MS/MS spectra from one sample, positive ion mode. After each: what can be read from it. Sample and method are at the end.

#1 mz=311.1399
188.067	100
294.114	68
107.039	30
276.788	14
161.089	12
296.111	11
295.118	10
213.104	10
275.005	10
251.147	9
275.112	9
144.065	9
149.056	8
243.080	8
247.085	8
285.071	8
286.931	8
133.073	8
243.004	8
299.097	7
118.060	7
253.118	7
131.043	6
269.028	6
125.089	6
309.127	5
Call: Precursor loses NH3 to 294.114. Fragment formulas: 247.085 C16H11N2O+, 144.065 C6H10NO3+, 131.043 C4H7N2O3+. Ion formula probably C18H19N2O3+. Some main peaks are unassigned, so the spectrum may be mixed. tR 164 s.

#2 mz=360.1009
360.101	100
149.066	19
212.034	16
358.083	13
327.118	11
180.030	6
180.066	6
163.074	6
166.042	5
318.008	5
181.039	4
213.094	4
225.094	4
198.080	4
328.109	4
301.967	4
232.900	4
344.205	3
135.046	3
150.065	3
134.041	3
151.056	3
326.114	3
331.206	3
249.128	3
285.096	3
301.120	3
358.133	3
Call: Precursor loses H2S to 326.114. Main product ions: 166.042 C7H8N3S+, 163.074 C10H11O2+, 150.065 C7H8N3O+, 135.046 C5H11O2S+. Likely Omeprazole sulfide 5-carboxylic acid, COc1ccc2nc(SCc3ncc(C(=O)O)c(OC)c3C)[nH]c2c1 or a close isomer (C17H17N3O4S, [M+H]+). Likely class: Benzimidazoles. tR 153 s.
Possible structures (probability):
0.47 Omeprazole sulfide 5-carboxylic acid, COc1ccc2nc(SCc3ncc(C(=O)O)c(OC)c3C)[nH]c2c1 as [M+H]+
0.04 COc1ccc2nc(S(=O)Cc3ncc(CO)c(OC)c3CO)[nH]c2c1 as [M+H-H2O]+ (in silico)
0.49 not listed

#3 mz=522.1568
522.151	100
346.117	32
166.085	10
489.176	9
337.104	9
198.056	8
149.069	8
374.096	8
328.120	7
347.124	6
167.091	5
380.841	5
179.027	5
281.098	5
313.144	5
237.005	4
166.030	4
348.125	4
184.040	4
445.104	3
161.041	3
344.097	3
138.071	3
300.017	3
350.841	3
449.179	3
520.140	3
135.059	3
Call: Ion formula probably C23H28N3O9S+. A better scan would help confirm this. tR 149 s.

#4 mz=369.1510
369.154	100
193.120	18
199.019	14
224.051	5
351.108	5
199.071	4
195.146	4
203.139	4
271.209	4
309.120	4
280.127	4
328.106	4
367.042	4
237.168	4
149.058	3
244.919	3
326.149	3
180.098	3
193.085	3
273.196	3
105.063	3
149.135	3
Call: Precursor loses C6H8O6 to 193.120. Composition C16H26NaO8+; not identified further. A better scan would help confirm this. tR 168 s.

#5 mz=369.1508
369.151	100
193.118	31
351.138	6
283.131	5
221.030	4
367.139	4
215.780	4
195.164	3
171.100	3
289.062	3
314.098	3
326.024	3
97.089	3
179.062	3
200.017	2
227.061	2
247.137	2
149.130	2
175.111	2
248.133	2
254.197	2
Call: Precursor loses H2O to 351.138, C6H8O6 to 193.118. Composition C16H26NaO8+; not identified further. A better scan would help confirm this. tR 167 s.

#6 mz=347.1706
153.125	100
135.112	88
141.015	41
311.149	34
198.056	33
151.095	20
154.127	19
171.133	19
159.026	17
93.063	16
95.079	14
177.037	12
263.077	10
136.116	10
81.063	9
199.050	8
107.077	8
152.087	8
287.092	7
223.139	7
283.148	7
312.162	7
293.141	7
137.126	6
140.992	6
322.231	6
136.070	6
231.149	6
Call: Precursor loses 2 H2O to 311.149. Ion formula probably C16H27O8+. A better scan would help confirm this. Some main peaks are unassigned, so the spectrum may be mixed. tR 167 s.

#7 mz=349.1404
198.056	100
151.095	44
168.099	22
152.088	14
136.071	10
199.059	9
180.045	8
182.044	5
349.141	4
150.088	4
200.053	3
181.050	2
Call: Ion formula probably C20H22NaO4+. Another ion of the same compound would help confirm this. Some main peaks are unassigned, so the spectrum may be mixed. tR 165 s.

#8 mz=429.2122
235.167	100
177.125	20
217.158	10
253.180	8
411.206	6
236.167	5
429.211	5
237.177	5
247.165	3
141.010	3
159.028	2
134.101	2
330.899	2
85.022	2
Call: Ion formula probably C21H33O9+. A better scan would help confirm this. tR 156 s.

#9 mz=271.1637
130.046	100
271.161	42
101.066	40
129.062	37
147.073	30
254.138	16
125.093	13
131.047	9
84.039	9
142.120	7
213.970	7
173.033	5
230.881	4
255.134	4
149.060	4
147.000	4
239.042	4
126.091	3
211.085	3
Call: Precursor loses NH3 to 254.138. Ion formula probably C13H23N2O4+. A better scan would help confirm this. Some main peaks are unassigned, so the spectrum may be mixed. tR 167 s.

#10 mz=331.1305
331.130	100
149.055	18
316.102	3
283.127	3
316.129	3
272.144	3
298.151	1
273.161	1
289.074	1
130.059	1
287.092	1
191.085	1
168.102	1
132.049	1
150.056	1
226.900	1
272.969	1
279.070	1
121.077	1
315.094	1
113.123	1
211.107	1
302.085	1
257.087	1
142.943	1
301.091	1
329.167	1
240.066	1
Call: Precursor loses CH4S to 283.127. Formula candidates: C17H19N2O5+ (49% of fragment height). tR 166 s.

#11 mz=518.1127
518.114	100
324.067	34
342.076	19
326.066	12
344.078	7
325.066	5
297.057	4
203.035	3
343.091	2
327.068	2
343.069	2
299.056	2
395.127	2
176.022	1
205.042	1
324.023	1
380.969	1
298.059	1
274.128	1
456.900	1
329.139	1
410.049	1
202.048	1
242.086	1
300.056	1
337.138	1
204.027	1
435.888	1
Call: Precursor loses C6H8O6 to 342.076. Tentatively 1-hydroxymidazolam beta-glucuronide, O=C(O)C1OC(OCc2ncc3n2-c2ccc(Cl)cc2C(c2ccccc2F)=NC3)C(O)C(O)C1O or a related isomer (C24H21ClFN3O7, [M+H]+). Likely class: Benzodiazepines. tR 170 s.
Possible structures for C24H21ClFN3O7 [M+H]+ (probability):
0.64 1-hydroxymidazolam beta-glucuronide, O=C(O)C1OC(OCc2ncc3n2-c2ccc(Cl)cc2C(c2ccccc2F)=NC3)C(O)C(O)C1O
0.05 4-hydroxymidazolam beta-glucuronide, Cc1ncc2n1-c1ccc(Cl)cc1C(c1ccccc1F)=NC2OC1OC(C(=O)O)C(O)C(O)C1O
0.31 not listed

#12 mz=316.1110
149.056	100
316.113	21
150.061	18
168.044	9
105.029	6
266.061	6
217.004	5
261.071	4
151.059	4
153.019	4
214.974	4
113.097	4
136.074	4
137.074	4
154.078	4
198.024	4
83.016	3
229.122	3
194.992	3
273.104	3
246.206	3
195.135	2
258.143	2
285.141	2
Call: Ion C16H18N3O2S+, likely [M+H]+ of C16H17N3O2S; structure open. A better scan would help confirm this. tR 156 s.
Possible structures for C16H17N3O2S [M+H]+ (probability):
0.30 Omeprazole 4-desmethylthioether, COc1ccc2nc(SCc3[nH]cc(C)c(=O)c3C)[nH]c2c1
0.70 not listed

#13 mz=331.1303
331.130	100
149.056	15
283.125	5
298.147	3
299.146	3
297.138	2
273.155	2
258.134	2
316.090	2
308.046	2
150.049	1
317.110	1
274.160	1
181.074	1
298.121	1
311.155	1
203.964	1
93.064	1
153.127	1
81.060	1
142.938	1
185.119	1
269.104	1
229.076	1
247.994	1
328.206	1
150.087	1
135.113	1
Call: Precursor loses CH4S to 283.125. Formula candidates: C17H19N2O5+ (45% of fragment height). tR 168 s.

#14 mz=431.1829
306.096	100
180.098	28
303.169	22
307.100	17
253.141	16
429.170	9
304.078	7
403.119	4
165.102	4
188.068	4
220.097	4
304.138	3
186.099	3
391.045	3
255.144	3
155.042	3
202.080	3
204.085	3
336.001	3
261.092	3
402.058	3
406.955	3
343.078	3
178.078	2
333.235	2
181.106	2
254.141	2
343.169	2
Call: Fragment formulas: 306.096 C15H16NO6+, 303.169 C17H23N2O3+. Ion formula probably C22H27N2O7+. tR 170 s.

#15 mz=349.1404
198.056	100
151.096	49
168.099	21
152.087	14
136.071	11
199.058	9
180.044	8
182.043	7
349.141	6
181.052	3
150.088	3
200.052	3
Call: Ion formula probably C20H22NaO4+. Another ion of the same compound would help confirm this. Some main peaks are unassigned, so the spectrum may be mixed. tR 164 s.

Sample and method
Sample origin: Homo sapiens
Mass spectrometer: maXis
Study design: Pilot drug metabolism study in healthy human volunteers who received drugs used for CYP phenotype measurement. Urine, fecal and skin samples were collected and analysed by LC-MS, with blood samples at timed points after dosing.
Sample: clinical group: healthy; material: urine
Data set: DrugMetabolism
Keywords: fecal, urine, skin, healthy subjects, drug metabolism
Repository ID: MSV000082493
